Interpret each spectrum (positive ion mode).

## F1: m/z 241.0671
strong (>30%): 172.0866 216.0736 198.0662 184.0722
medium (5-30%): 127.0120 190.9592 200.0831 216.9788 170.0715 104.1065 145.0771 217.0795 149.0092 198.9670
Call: No annotation. Observed at 3.4 min.

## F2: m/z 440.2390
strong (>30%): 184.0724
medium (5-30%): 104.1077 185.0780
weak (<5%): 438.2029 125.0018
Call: Best ion formula, uncertain: C19H39NO8P+. Observed at 3.4 min.
Structure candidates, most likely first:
- CCCCCC(=O)OC(COC(=O)CCCC)COP(=O)(O)OCC[N+](C)(C)C as [M]+, p=0.08
- CCCCCC(=O)OCC(COP(=O)([O-])OCC[N+](C)(C)C)OC(=O)CCCC as [M+H]+ (in silico), p=0.04
- other, p=0.88

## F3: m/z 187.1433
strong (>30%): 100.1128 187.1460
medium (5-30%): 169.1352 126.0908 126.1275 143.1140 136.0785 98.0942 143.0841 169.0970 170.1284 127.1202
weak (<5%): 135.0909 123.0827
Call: Ion C9H19N2O2+, likely [M+H]+ of C9H18N2O2; structure open. Observed at 3.5 min.

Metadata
Source given for the study: animalia
Acquired on: maXis
Preparation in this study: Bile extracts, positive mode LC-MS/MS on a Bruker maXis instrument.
Method: positive mode LC-MS/MS, maXis
Material: bile
Project: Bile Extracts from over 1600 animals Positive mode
